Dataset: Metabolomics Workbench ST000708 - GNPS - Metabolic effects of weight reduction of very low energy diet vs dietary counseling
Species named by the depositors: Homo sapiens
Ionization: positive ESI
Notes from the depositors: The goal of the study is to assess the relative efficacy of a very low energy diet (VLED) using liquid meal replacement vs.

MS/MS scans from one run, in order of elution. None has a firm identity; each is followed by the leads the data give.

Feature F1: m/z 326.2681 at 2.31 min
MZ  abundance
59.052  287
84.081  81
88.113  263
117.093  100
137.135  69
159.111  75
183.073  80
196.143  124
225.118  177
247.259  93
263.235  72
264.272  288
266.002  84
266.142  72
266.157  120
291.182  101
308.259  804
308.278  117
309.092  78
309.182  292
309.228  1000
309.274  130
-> Peaks explained: 308.259 C19H34NO2+, 88.113 C5H14N+, 84.081 C5H10N+. The ion is C19H36NO3+.

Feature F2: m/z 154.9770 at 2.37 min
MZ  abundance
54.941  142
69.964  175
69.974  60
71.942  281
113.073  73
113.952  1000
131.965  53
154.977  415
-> Likely inorganic or metal-containing ion.

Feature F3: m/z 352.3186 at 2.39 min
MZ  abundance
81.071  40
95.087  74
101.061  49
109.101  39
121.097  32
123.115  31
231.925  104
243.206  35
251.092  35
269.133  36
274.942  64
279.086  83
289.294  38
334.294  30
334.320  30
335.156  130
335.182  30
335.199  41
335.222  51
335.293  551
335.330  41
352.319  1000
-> Neutral losses: NH3 to 335.293. Best ion formula, uncertain: C22H42NO2+. A better scan would help confirm this.

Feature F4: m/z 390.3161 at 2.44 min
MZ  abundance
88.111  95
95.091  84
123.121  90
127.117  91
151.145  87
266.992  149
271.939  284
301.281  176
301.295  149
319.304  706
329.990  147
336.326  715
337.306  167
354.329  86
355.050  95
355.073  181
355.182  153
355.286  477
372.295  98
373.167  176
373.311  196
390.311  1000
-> Fragments with one fitting formula: 88.111 C5H14N+.

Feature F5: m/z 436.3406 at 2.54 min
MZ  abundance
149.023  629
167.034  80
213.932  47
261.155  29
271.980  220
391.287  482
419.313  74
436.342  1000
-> Neutral losses: NH3 to 419.313. Best ion formula, uncertain: C26H46NO4+. This spectrum alone may not be enough to confirm it.

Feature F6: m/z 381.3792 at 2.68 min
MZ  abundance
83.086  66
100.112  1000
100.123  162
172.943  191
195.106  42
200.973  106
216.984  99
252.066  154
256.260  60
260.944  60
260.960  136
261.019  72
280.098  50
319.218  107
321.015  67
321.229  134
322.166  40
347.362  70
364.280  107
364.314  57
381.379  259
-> Fragments with one fitting formula: 100.112 C6H14N+, 83.086 C6H11+.

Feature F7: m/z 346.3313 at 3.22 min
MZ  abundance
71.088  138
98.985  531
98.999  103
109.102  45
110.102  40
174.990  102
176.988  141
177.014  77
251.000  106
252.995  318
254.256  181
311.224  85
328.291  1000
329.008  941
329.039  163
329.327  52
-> Best ion formula, uncertain: C20H44NO3+. Another ion of the same compound would help confirm this. Much of the strong signal is not assigned to this ion.

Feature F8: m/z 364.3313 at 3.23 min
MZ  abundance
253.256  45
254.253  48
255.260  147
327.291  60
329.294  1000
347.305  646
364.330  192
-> Neutral losses: NH3 to 347.305, H2O + NH3 to 329.294. Best ion formula, uncertain: C22H42N3O+. Another ion of the same compound would help confirm this.

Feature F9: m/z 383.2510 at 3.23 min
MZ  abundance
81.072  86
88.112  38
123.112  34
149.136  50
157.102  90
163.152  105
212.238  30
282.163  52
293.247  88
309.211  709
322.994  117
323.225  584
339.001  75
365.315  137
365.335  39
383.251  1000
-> Fragments with one fitting formula: 157.102 C12H13+, 88.112 C5H14N+.

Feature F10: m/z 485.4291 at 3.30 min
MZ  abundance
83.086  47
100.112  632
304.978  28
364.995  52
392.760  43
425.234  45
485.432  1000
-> Fragments with one fitting formula: 100.112 C6H14N+, 83.086 C6H11+. Ranked ion formulas (unconfirmed): C28H57N2O4+, score 0.38.

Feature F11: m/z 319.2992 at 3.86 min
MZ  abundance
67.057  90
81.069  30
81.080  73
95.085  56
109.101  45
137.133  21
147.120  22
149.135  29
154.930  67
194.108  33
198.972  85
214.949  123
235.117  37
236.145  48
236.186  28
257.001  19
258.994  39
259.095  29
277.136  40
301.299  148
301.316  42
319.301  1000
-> Best ion formula, uncertain: C22H39O+. A better scan would help confirm this.

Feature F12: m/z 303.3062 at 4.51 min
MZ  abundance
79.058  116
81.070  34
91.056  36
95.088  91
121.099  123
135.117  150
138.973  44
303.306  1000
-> Fragments with one fitting formula: 135.117 C10H15+, 81.070 C6H9+.

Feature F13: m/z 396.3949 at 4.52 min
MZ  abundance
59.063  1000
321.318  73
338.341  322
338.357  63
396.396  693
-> Best ion formula, uncertain: C24H50N3O+. Another ion of the same compound would help confirm this.

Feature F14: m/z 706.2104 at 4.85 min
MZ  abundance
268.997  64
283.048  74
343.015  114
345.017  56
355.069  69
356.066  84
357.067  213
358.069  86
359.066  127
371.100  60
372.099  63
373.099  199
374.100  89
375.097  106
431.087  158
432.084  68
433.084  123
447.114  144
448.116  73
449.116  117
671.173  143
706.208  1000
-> Neutral losses: H2O + NH3 to 671.173.

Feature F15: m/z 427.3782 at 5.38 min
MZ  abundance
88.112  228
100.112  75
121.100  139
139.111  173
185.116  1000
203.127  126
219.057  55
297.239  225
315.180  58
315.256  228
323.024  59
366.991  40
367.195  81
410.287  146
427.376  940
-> Peaks explained: 203.127 C10H19O4+, 139.111 C9H15O+, 121.100 C9H13+. C26H51O4+; most likely C26H50O4 as [M+H]+. No structure assigned.

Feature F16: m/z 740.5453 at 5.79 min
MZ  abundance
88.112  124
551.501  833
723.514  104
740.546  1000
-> Fragment formulas: 723.514 C38H76O10P+, 551.501 C35H67O4+. Best ion formula, uncertain: C38H79NO10P+.

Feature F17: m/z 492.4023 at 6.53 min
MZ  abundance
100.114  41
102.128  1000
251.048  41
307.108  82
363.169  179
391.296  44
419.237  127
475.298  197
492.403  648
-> Fragments with one fitting formula: 102.128 C6H16N+. Ranked ion formulas (unconfirmed): C30H54NO4+, score 0.20.

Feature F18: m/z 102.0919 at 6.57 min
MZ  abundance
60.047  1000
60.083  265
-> Best ion formula, uncertain: C5H12NO+. Much of the strong signal is not assigned to this ion.

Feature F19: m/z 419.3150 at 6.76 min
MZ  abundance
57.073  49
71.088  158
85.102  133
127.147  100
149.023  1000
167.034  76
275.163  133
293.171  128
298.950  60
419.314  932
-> Best ion formula, uncertain: C26H43O4+. This spectrum alone may not be enough to confirm it.

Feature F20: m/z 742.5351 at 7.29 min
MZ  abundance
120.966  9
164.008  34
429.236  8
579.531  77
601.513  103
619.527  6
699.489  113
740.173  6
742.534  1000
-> Fragment formulas: 619.527 C37H72NaO5+, 601.513 C37H70NaO4+, 429.236 C20H39NaO6P+, 164.008 C2H8NNaO4P+. Best ion formula, uncertain: C39H78NNaO8P+.

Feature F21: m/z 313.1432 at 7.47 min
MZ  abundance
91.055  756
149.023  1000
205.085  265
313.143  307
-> [M+H]+ of C19H20O4; probably Benzyl butyl phthalate, CCCCOC(=O)c1ccccc1C(=O)OCc1ccccc1 or a near isomer. Class: Benzene and substituted derivatives.
Possible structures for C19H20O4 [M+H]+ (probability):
  Benzyl butyl phthalate, CCCCOC(=O)c1ccccc1C(=O)OCc1ccccc1 45%
  none of these 55%

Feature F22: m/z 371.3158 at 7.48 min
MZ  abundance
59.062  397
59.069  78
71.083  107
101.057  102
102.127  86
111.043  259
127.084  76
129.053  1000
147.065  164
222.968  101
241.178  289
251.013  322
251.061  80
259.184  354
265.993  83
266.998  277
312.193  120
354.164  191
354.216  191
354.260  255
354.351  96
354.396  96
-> Fragments: 241.178 C14H25O3+, 147.065 C6H11O4+, 111.043 C6H7O2+. The ion is C22H43O4+.
